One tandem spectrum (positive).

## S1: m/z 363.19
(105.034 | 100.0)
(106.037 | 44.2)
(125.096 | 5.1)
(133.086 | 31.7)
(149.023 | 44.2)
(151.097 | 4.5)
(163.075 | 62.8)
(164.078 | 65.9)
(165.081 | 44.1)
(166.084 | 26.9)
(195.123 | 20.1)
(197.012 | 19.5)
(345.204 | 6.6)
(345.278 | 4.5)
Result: Small ions: 133.086 C6H13O3+, 125.096 C8H13O+. Possible markers: 133.086 (polyethylene glycol unit). No formula scored well. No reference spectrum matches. RT = 5.6 min

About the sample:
Listed for the study as a whole: Homo sapiens, Felis catus
MS platform: qExactive
Study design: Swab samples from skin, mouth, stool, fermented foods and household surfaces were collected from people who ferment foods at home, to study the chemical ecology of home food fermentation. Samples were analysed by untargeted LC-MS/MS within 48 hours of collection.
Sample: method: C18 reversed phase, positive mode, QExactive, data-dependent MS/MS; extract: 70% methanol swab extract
Study: Fermentation Festival Samples GNPS
Keywords: Fermentation
